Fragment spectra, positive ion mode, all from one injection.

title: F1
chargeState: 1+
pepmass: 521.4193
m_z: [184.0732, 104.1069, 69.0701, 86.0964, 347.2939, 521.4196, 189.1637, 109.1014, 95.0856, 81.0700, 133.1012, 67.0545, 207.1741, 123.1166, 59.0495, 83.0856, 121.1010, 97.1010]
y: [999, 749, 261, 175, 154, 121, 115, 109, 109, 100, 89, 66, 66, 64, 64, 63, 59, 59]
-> Small ions: 133.1012 C10H13+, 123.1166 C9H15+, 121.1010 C9H13+, 109.1014 C8H13+, 104.1069 C5H14NO+, 97.1010 C7H13+, 95.0856 C7H11+, 86.0964 C5H12N+, 83.0856 C6H11+, 81.0700 C6H9+, 69.0701 C5H9+, 67.0545 C5H7+, 59.0495 C3H7O+. Possible markers: 104.1069 (choline). No confident formula. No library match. Elutes at 8.2 min.

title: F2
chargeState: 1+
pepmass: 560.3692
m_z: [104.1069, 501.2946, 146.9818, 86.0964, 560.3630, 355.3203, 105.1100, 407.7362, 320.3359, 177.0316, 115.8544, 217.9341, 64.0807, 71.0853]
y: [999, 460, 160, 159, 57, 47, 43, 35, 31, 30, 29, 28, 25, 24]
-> Probably LPC 19:0, C27H56NO7P, as [M+Na]+. Confidence 0.89. Elutes at 8.2 min.
Fragment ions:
  m/z 560.3630 C27H56NNaO7P+ precursor
  m/z 501.2946 C24H47NaO7P+ (loss of C3H9N)
  m/z 355.3203 C22H43O3+
  m/z 146.9818 C2H5NaO4P+
  m/z 104.1069 C5H14NO+
  m/z 86.0964 C5H12N+

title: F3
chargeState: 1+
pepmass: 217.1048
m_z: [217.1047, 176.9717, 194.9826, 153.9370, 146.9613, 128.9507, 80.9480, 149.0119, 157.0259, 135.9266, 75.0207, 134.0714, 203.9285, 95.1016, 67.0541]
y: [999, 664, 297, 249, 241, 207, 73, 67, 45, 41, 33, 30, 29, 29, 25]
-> Likely inorganic or metal-containing ion. Confidence 0.80. Elutes at 8.3 min.

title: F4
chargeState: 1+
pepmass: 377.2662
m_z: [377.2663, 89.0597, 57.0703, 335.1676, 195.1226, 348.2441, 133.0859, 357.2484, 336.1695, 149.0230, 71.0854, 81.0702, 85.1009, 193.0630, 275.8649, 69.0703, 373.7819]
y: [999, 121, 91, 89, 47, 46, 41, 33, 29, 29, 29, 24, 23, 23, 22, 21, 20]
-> Probably MG 18:2, C21H38O4, as [M+Na]+. Another ion of the same compound would help confirm this. Confidence 0.88. Elutes at 8.3 min.
Fragment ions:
  m/z 377.2663 C21H38NaO4+ precursor
  m/z 85.1009 C6H13+
  m/z 81.0702 C6H9+
  m/z 71.0854 C5H11+
  m/z 69.0703 C5H9+
  m/z 57.0703 C4H9+

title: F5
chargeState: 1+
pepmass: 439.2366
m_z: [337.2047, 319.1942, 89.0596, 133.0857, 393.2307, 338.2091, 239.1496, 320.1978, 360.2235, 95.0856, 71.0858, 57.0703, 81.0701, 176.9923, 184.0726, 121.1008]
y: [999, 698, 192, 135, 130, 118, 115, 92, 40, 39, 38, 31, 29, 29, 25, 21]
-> Neutral losses: CH2O2 to 393.2307. Small ions: 133.0857 C6H13O3+, 89.0596 C4H9O2+. Possible markers: 89.0596 (polyethylene glycol unit). No confident formula. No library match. Elutes at 8.3 min.

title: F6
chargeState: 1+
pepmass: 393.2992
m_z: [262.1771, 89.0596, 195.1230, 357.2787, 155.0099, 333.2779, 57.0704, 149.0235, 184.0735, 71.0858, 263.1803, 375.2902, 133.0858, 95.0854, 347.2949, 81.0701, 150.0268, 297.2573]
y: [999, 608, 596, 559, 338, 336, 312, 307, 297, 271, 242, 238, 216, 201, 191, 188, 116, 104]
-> The ion is C24H41O4+. Confidence 0.99. Elutes at 8.3 min.
Fragment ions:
  m/z 375.2902 C24H39O3+ (loss of H2O)
  m/z 357.2787 C24H37O2+ (loss of 2 H2O)
  m/z 347.2949 C23H39O2+ (loss of CH2O2)
  m/z 333.2779 C22H37O2+ (loss of C2H4O2)
  m/z 297.2573 C22H33+ (loss of C2H8O4)
  m/z 184.0735 C9H12O4+•
  m/z 149.0235 C8H5O3+
  m/z 95.0854 C7H11+
  m/z 81.0701 C6H9+
  m/z 71.0858 C5H11+
  m/z 57.0704 C4H9+

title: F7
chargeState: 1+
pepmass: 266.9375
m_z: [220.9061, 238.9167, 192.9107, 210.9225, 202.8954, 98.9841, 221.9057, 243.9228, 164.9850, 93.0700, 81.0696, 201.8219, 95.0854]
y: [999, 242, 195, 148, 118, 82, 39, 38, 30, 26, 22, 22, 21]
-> Likely inorganic or metal-containing ion. Confidence 0.80. Elutes at 8.3 min.

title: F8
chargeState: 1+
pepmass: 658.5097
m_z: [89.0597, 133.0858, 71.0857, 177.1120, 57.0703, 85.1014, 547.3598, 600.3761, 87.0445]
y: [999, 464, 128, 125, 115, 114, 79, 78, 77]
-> [M+NH4]+ of C33H68O11; a weak lead is C13-Alcohol-10-ethoxylate, CCCCCCCCCCCCCOCCOCCOCCOCCOCCOCCOCCOCCOCCOCCO or something close to it. Class: Organooxygen compounds. Confidence 0.52. Elutes at 8.3 min.
Fragment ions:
  m/z 177.1120 C8H17O4+
  m/z 133.0858 C6H13O3+
  m/z 89.0597 C4H9O2+
  m/z 87.0445 C4H7O2+
  m/z 85.1014 C6H13+
  m/z 71.0857 C5H11+
  m/z 57.0703 C4H9+
Chance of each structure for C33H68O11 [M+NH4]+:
  C13-Alcohol-10-ethoxylate, CCCCCCCCCCCCCOCCOCCOCCOCCOCCOCCOCCOCCOCCOCCO (0.38)
  CC(C)CCCCCCCCCCOCCOCCOCCOCCOCCOCCOCCOCCOCCOCCO (0.04)
  something else (0.58)

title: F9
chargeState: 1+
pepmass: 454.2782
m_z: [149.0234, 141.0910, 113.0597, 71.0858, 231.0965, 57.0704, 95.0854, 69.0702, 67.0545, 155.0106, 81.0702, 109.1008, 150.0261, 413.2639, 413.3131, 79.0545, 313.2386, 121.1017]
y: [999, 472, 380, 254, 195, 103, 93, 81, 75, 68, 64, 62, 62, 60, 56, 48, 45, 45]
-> Small ions: 141.0910 C8H13O2+, 113.0597 C6H9O2+, 109.1008 C8H13+, 95.0854 C7H11+, 81.0702 C6H9+, 71.0858 C5H11+, 69.0702 C5H9+, 67.0545 C5H7+, 57.0704 C4H9+. No confident formula. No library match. Elutes at 8.3 min.

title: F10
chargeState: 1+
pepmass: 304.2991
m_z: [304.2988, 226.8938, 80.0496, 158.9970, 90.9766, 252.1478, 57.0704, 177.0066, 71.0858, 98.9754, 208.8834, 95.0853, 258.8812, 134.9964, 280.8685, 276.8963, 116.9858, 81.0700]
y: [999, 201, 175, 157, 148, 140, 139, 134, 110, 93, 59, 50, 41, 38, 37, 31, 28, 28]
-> Best ion formula, uncertain: C21H38N+. Elutes at 8.3 min.

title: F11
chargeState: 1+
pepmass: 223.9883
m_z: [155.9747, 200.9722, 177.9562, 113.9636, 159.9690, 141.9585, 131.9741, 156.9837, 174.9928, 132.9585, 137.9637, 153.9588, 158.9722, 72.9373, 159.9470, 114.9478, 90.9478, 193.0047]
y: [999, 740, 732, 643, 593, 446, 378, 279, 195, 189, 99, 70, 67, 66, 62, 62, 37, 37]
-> Likely inorganic or metal-containing ion. Confidence 0.80. Elutes at 8.3 min.

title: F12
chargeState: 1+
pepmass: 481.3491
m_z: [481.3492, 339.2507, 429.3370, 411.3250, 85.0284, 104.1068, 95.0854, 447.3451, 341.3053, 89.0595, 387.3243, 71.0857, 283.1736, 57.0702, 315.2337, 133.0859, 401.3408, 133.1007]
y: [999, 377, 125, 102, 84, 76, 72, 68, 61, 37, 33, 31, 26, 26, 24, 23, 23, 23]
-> Small ions: 133.1007 C10H13+, 133.0859 C6H13O3+, 104.1068 C5H14NO+, 95.0854 C7H11+, 89.0595 C4H9O2+, 85.0284 C4H5O2+, 71.0857 C5H11+, 57.0702 C4H9+. Possible markers: 104.1068 (choline). No confident formula. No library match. Elutes at 8.3 min.

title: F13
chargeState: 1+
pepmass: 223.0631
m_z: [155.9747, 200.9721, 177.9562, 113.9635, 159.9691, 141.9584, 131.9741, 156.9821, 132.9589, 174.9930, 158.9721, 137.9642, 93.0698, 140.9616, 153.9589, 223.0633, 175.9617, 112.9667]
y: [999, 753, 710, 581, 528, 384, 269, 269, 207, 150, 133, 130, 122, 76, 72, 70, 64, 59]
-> Likely inorganic or metal-containing ion. Confidence 0.80. Elutes at 8.4 min.

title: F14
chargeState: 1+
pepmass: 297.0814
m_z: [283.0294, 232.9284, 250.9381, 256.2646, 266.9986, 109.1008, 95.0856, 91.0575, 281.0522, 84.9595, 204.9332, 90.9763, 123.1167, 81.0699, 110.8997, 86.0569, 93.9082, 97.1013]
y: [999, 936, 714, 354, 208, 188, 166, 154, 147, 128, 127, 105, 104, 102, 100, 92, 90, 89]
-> Likely metal adduct ion. This scan alone may not settle the call. Confidence 0.71. Elutes at 8.4 min.

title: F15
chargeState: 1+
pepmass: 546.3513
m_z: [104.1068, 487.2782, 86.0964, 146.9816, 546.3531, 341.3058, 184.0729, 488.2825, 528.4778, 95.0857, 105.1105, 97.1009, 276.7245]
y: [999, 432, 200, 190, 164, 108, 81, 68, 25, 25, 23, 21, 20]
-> C26H54NNaO7P+; most likely C26H54NO7P as [M+Na]+. No structure assigned. Class: Glycerophospholipids. Confidence 0.97. Elutes at 8.4 min.
Fragment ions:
  m/z 546.3531 C26H54NNaO7P+ precursor
  m/z 487.2782 C23H45NaO7P+ (loss of C3H9N)
  m/z 341.3058 C21H41O3+
  m/z 146.9816 C2H5NaO4P+
  m/z 104.1068 C5H14NO+
  m/z 86.0964 C5H12N+

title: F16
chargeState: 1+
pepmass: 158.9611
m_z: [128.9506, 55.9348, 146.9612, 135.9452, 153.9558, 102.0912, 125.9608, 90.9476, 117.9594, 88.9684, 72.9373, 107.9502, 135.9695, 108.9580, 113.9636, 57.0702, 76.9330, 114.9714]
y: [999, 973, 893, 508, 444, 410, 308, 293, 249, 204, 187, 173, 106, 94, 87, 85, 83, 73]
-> Likely inorganic or metal-containing ion. Confidence 0.80. Elutes at 8.5 min.

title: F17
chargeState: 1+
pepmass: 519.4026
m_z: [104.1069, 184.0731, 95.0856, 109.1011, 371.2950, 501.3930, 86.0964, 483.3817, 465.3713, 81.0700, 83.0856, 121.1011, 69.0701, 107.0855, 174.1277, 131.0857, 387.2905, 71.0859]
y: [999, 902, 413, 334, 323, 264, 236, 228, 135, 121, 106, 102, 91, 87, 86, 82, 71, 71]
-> Neutral losses: H2O to 501.3930, 2 H2O to 483.3817, 3 H2O to 465.3713. Small ions: 174.1277 C12H16N+, 131.0857 C10H11+, 121.1011 C9H13+, 109.1011 C8H13+, 107.0855 C8H11+, 104.1069 C5H14NO+, 95.0856 C7H11+, 86.0964 C5H12N+, 83.0856 C6H11+, 81.0700 C6H9+, 71.0859 C5H11+, 69.0701 C5H9+. Possible markers: 104.1069 (choline). No confident formula. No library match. Elutes at 8.5 min.

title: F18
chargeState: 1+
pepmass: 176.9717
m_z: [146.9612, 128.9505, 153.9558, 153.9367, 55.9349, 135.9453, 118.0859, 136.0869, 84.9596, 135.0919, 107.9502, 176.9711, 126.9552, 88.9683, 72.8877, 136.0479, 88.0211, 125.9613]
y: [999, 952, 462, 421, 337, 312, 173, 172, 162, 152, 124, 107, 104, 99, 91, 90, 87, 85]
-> Likely inorganic or metal-containing ion. Confidence 0.80. Elutes at 8.5 min.

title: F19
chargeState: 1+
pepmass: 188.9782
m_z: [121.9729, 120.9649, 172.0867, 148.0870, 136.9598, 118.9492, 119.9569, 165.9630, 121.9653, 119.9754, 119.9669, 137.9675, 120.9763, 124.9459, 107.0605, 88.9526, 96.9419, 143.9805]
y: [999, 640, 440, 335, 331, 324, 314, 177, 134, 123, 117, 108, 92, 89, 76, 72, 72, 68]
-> Likely inorganic or metal-containing ion. Confidence 0.80. Elutes at 8.5 min.

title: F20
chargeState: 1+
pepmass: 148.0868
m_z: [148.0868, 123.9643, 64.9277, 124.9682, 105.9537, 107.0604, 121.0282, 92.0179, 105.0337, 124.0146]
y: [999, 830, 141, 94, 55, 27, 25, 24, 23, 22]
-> Best ion formula, uncertain: C8H10N3+. This scan alone may not settle the call. Elutes at 8.5 min.

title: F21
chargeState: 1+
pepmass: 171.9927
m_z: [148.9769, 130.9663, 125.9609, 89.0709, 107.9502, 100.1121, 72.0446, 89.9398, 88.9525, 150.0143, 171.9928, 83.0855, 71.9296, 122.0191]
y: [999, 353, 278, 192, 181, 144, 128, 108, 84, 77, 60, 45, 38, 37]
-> Likely inorganic or metal-containing ion. Confidence 0.80. Elutes at 8.5 min.

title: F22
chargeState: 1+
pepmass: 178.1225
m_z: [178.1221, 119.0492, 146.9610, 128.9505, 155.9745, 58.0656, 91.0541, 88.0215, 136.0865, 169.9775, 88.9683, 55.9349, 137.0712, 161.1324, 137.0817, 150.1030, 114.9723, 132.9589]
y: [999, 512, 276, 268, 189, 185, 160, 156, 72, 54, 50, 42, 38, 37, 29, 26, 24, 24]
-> The ion is C11H16NO+. Elutes at 8.5 min.

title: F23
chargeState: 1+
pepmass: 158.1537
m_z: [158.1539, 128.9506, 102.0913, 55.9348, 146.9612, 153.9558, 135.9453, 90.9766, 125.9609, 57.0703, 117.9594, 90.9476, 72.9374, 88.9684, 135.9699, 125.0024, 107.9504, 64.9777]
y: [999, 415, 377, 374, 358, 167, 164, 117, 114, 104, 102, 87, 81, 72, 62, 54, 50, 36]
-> C9H20NO+; most likely C9H19NO as [M+H]+. No structure assigned. Some main peaks are unassigned, so the spectrum may be mixed. Elutes at 8.5 min.

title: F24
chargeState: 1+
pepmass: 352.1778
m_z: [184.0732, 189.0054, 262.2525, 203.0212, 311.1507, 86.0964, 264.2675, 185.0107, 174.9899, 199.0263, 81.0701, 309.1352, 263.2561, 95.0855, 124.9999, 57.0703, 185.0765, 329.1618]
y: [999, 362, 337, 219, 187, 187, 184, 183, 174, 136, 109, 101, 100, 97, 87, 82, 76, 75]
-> Small ions: 95.0855 C7H11+, 86.0964 C5H12N+, 81.0701 C6H9+, 57.0703 C4H9+. No confident formula. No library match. Elutes at 8.5 min.

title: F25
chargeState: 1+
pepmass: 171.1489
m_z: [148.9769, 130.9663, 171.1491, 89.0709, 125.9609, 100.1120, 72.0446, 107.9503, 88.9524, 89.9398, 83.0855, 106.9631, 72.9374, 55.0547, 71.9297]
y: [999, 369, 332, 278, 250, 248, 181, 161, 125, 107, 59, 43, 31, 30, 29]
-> Best ion formula, uncertain: C9H19N2O+. Some main peaks are unassigned, so the spectrum may be mixed. Elutes at 8.6 min.

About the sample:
Sample origin: Homo sapiens
Instrument: Q Exactive
Extract: 80% ethanol
Method: Kinetex 1.3 um C18
Dose: dilution factor 1
Material: serum (NIST SRM 1950)
Project: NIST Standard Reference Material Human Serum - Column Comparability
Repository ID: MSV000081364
